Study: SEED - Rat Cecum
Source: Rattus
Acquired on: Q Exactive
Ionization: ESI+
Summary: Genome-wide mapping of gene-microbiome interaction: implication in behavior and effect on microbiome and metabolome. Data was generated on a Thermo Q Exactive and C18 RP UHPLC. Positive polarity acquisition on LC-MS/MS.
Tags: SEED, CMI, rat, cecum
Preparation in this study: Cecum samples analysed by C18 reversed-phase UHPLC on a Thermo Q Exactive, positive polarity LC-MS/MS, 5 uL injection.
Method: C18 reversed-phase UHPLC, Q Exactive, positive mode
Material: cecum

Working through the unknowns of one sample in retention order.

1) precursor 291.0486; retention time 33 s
175.0226 = 1.000
175.0017 = 0.515
159.0275 = 0.371
174.0378 = 0.270 (C4H6N4O4+•)
84.0808 = 0.038
70.0654 = 0.034
72.0808 = 0.033
86.0963 = 0.027
279.0446 = 0.026
Result: Tentatively Deoxyinosine, O=c1[nH]cnc2c1ncn2C1CC(O)C(CO)O1 (C10H12N4O4, [M+K]+). Confidence 0.58.
Chance of each structure for C10H12N4O4 [M+K]+: 0.58 Deoxyinosine, O=c1[nH]cnc2c1ncn2C1CC(O)C(CO)O1; 0.42 other

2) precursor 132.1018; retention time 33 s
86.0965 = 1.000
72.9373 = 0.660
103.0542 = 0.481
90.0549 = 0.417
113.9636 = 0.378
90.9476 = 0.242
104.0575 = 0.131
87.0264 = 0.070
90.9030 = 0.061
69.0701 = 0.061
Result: Composition C6H14NO2+; not identified further. Possibly formed in the source. Some main peaks are unassigned, so the spectrum may be mixed.

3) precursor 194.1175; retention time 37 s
194.1175 = 1.000 (precursor)
135.0439 = 0.637 (C8H7O2+)
58.0656 = 0.208 (C3H8N+)
107.0490 = 0.044 (C7H7O+)
136.0477 = 0.015
149.0595 = 0.011
74.9174 = 0.009
69.0702 = 0.008
Result: Tentatively (4-carboxyphenyl)methyl-trimethylazanium, C[N+](C)(C)Cc1ccc(C(=O)O)cc1 (C11H16NO2, [M]+). Confidence 0.58.
Chance of each structure for C11H16NO2 [M]+: 0.58 (4-carboxyphenyl)methyl-trimethylazanium, C[N+](C)(C)Cc1ccc(C(=O)O)cc1; 0.06 (3-carboxyphenyl)methyl-trimethylazanium, C[N+](C)(C)Cc1cccc(C(=O)O)c1; 0.36 other

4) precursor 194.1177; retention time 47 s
194.1175 = 1.000 (precursor)
135.0440 = 0.634 (C8H7O2+)
58.0656 = 0.205 (C3H8N+)
107.0491 = 0.037 (C7H7O+)
136.0476 = 0.036
182.7859 = 0.008
84.9590 = 0.007
Result: Tentatively (4-carboxyphenyl)methyl-trimethylazanium, C[N+](C)(C)Cc1ccc(C(=O)O)cc1 (C11H16NO2, [M]+). Confidence 0.58.
Chance of each structure for C11H16NO2 [M]+: 0.58 (4-carboxyphenyl)methyl-trimethylazanium, C[N+](C)(C)Cc1ccc(C(=O)O)cc1; 0.06 (3-carboxyphenyl)methyl-trimethylazanium, C[N+](C)(C)Cc1cccc(C(=O)O)c1; 0.36 other

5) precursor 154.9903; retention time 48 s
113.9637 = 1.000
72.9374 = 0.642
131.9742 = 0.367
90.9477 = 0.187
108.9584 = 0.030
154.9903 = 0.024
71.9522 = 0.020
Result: Likely inorganic or metal-containing ion. Confidence 0.80.

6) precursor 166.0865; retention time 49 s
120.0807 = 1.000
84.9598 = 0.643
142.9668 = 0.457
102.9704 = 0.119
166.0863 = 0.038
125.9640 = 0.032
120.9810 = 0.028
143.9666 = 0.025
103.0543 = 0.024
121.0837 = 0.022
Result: Composition C9H12NO2+; not identified further. Possibly formed in the source. Some main peaks are unassigned, so the spectrum may be mixed.

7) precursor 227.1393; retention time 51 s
157.0610 = 1.000 (C6H9N2O3+)
126.0550 = 0.213 (C6H8NO2+)
101.0596 = 0.137 (C5H9O2+)
97.0286 = 0.079 (C5H5O2+)
86.0969 = 0.062 (C5H12N+)
86.0603 = 0.057 (C4H8NO+)
55.0548 = 0.050 (C4H7+)
129.0664 = 0.044 (C5H9N2O2+)
114.0552 = 0.039
Result: Tentatively pentobarbital, CCCC(C)C1(CC)C(=O)NC(=O)NC1=O (C11H18N2O3, [M+H]+). Confidence 0.62.
Chance of each structure for C11H18N2O3 [M+H]+: 0.62 pentobarbital, CCCC(C)C1(CC)C(=O)NC(=O)NC1=O; 0.14 Amobarbital, CCC1(CCC(C)C)C(=O)N=C(O)NC1=O; 0.08 5-ethyl-5-pentan-3-yl-1,3-diazinane-2,4,6-trione, CCC(CC)C1(CC)C(=O)NC(=O)NC1=O; 0.16 other

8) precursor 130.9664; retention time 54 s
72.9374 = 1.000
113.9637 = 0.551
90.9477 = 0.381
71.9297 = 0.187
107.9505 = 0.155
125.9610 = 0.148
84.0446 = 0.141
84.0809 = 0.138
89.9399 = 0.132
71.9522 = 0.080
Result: Likely inorganic or metal-containing ion. Confidence 0.80.

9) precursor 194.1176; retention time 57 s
194.1175 = 1.000 (precursor)
135.0440 = 0.656 (C8H7O2+)
58.0656 = 0.163 (C3H8N+)
107.0491 = 0.031 (C7H7O+)
136.0474 = 0.027
152.1280 = 0.007
Result: Tentatively (4-carboxyphenyl)methyl-trimethylazanium, C[N+](C)(C)Cc1ccc(C(=O)O)cc1 (C11H16NO2, [M]+). Confidence 0.58.
Chance of each structure for C11H16NO2 [M]+: 0.58 (4-carboxyphenyl)methyl-trimethylazanium, C[N+](C)(C)Cc1ccc(C(=O)O)cc1; 0.06 (3-carboxyphenyl)methyl-trimethylazanium, C[N+](C)(C)Cc1cccc(C(=O)O)c1; 0.36 other

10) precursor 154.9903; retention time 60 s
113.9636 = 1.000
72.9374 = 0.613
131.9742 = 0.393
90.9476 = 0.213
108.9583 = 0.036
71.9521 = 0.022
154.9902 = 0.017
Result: Likely inorganic or metal-containing ion. Confidence 0.80.

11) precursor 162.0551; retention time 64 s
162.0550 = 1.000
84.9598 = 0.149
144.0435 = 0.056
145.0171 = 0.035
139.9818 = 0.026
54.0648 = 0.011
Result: Ion formula probably C9H8NO2+. A better scan would help confirm this.

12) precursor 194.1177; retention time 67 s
194.1176 = 1.000 (precursor)
135.0440 = 0.690 (C8H7O2+)
58.0656 = 0.183 (C3H8N+)
107.0490 = 0.038 (C7H7O+)
136.0475 = 0.018
71.9520 = 0.012
87.9615 = 0.007
Result: Tentatively (4-carboxyphenyl)methyl-trimethylazanium, C[N+](C)(C)Cc1ccc(C(=O)O)cc1 (C11H16NO2, [M]+). Confidence 0.58.
Chance of each structure for C11H16NO2 [M]+: 0.58 (4-carboxyphenyl)methyl-trimethylazanium, C[N+](C)(C)Cc1ccc(C(=O)O)cc1; 0.06 (3-carboxyphenyl)methyl-trimethylazanium, C[N+](C)(C)Cc1cccc(C(=O)O)c1; 0.36 other

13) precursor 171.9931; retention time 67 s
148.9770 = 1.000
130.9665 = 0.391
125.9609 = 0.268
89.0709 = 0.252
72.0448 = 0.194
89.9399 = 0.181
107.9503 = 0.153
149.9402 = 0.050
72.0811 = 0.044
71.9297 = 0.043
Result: Likely inorganic or metal-containing ion. Confidence 0.80.

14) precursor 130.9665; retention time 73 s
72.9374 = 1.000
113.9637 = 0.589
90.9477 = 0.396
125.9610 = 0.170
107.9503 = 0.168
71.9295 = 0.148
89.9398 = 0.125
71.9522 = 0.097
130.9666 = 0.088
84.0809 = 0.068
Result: Likely inorganic or metal-containing ion. Confidence 0.80.

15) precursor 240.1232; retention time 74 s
240.1228 = 1.000 (precursor)
140.0704 = 0.786 (C7H10NO2+)
101.0601 = 0.107 (C5H9O2+)
55.0550 = 0.081 (C4H7+)
190.1153 = 0.072
235.9575 = 0.070
60.8971 = 0.067
83.0801 = 0.059
Result: Ion formula probably C12H18NO4+. Confidence 0.64.
